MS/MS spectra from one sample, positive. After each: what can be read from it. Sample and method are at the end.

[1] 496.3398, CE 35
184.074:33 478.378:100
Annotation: Tentative composition C24H51NO7P+. Some main peaks are unassigned, so the spectrum may be mixed. tR 88.3 min.

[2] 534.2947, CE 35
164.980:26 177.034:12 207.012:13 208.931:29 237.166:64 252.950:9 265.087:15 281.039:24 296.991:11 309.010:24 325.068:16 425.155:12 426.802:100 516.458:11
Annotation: Tentative composition C24H50KNO7P+. Another ion of the same compound would help confirm this. Some main peaks are unassigned, so the spectrum may be mixed. tR 88.3 min.

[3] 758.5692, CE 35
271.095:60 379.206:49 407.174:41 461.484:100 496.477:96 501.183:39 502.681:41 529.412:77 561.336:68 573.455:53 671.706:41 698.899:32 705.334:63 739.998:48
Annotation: Tentative composition C42H81NO8P+. tR 88.5 min.

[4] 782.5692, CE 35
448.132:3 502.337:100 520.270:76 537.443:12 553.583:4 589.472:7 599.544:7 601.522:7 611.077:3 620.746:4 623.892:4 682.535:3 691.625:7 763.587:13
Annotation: Tentative composition C44H81NO8P+. A better scan would help confirm this. tR 88.5 min.

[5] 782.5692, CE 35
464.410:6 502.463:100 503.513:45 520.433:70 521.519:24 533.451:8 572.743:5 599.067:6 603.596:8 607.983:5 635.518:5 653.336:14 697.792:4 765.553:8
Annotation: Tentative composition C44H81NO8P+. tR 88.5 min.

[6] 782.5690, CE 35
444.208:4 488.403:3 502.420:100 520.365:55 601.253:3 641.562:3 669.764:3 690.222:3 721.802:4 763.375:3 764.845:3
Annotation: Probably PC 36:4, C44H80NO8P, as [M+H]+. Estimated probability 0.74. tR 88.5 min.

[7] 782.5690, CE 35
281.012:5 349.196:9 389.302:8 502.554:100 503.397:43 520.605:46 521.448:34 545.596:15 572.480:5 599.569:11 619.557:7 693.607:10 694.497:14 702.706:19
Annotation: Tentative composition C44H81NO8P+. A better scan would help confirm this. tR 88.5 min.

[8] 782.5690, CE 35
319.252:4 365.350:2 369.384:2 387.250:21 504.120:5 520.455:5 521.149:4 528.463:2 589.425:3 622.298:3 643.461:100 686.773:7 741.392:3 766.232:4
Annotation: Tentative composition C44H81NO8P+. tR 88.5 min.

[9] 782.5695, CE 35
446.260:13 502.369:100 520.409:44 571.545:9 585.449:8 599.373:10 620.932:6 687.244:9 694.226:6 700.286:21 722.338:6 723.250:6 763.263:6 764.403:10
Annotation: Tentative composition C44H81NO8P+. A better scan would help confirm this. tR 88.6 min.

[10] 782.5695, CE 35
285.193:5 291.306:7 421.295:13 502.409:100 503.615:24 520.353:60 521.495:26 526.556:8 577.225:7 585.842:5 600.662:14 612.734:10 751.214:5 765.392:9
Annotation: Tentative composition C44H81NO8P+. tR 88.6 min.

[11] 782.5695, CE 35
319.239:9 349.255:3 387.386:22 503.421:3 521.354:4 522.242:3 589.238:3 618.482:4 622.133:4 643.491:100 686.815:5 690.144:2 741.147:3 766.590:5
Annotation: Tentative composition C44H81NO8P+. tR 88.6 min.

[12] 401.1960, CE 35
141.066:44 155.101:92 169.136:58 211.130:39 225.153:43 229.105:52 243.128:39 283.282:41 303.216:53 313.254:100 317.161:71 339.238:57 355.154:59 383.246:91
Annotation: Precursor loses C2H6O to 355.154. tR 88.6 min.

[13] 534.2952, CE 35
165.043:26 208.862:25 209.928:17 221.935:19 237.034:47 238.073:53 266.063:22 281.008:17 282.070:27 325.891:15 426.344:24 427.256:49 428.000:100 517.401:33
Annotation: Tentative composition C24H50KNO7P+. Another ion of the same compound would help confirm this. tR 88.6 min.

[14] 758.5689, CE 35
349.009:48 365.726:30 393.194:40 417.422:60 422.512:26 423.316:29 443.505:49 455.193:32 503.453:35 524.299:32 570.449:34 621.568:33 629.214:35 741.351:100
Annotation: Tentative composition C42H81NO8P+. tR 88.6 min.

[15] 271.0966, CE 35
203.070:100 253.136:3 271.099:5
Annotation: Candidate ion formulas, none certain: C16H15O4+, score 0.84. Top candidate: [M+H]+ of C16H14O4. tR 88.6 min.

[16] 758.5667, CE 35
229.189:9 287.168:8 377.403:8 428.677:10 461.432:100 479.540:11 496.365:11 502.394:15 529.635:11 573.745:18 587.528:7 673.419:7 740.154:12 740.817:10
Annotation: Tentative composition C42H81NO8P+. A better scan would help confirm this. tR 88.8 min.

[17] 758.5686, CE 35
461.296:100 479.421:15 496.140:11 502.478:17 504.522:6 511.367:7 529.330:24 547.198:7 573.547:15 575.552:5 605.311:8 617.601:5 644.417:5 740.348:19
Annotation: Tentative composition C42H81NO8P+. tR 88.9 min.

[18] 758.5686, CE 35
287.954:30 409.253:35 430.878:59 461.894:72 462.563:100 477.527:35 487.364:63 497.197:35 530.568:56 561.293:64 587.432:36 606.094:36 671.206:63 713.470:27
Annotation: Tentative composition C42H81NO8P+. Some main peaks are unassigned, so the spectrum may be mixed. tR 88.9 min.

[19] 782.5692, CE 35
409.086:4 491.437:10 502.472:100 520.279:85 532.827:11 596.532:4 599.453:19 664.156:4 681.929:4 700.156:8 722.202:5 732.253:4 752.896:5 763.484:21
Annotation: Tentative composition C44H81NO8P+. tR 88.9 min.

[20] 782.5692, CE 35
379.043:7 404.204:3 444.461:3 502.402:100[C28H57NO4P+] 503.510:29 520.310:75 521.398:36[C28H58O6P+] 593.198:4 598.540:5[C36H72NO5+ (loss of C8H9O3P)] 679.534:6 724.251:4 739.636:4 747.474:3 765.576:3
Annotation: Probably PC 36:4, C44H80NO8P, as [M+H]+. Estimated probability 0.73. tR 88.9 min.

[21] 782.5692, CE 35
331.381:3 387.332:19 502.918:2 504.344:7[C26H51NO6P+] 528.424:4 574.837:3 643.459:100[C35H66NO7P+•] 686.713:2 741.621:5 766.675:6
Annotation: Tentative composition C44H81NO8P+. Estimated probability 0.65. tR 88.9 min.

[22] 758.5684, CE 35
307.299:14[C21H39O+] 372.902:6 443.325:15 461.304:100[C24H46O6P+] 478.732:8 479.422:11[C27H60O4P+] 496.575:13 502.187:15 529.360:32 543.574:6 547.211:6 573.468:6 605.039:17 605.649:10
Annotation: Tentative composition C42H81NO8P+. Estimated probability 0.85. tR 88.9 min.

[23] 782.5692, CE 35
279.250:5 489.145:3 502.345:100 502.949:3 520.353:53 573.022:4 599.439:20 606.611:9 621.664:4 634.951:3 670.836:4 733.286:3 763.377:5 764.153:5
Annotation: Tentative composition C44H81NO8P+. A better scan would help confirm this. tR 89.0 min.

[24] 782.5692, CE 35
341.914:7 371.407:11 435.368:9 502.497:95[C34H64NO+] 503.331:52 520.446:100[C33H60O4+•] 521.643:14 598.982:6 599.739:12 649.307:4 669.453:6 679.234:5 765.159:5 765.936:8
Annotation: Probably PC 36:4, C44H80NO8P, as [M+H]+. Estimated probability 0.74. tR 89.0 min.

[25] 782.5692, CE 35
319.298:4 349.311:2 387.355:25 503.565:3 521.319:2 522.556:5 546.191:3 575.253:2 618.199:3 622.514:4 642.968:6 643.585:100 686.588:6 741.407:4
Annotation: Tentative composition C44H81NO8P+. tR 89.0 min.

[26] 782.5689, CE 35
424.450:5[C28H58NO+] 458.242:5 461.390:4 471.080:4 491.321:5 502.396:100 520.312:69 567.631:4 599.428:9 638.173:4 647.510:4 708.912:4 721.312:7 763.936:17
Annotation: Tentative composition C44H81NO8P+. A better scan would help confirm this. Estimated probability 0.73. tR 89.0 min.

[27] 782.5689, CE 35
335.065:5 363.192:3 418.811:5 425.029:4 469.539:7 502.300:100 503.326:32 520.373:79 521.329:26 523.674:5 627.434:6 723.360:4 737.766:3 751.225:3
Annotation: Tentative composition C44H81NO8P+. A better scan would help confirm this. tR 89.0 min.

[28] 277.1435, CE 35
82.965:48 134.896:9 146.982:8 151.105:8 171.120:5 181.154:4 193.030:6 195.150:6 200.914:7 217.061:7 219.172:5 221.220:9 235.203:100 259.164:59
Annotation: Tentative composition C16H21O4+. Another ion of the same compound would help confirm this. Some main peaks are unassigned, so the spectrum may be mixed. tR 89.1 min.

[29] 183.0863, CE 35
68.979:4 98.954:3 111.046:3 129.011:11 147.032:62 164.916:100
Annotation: Tentative composition C6H15O6+. Some main peaks are unassigned, so the spectrum may be mixed. tR 89.3 min.

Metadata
Listed for the study as a whole: Petroselinum crispum, blank sample
Acquired on: LTQ-FT (Thermo Fisher Scientific)
Sample: treatment: greenhouse grown, 34S labeled; tissue: shoot; cultivar: Paramount; organism: Petroselinum crispum
Project: LC-MS analysis of parsley
Repository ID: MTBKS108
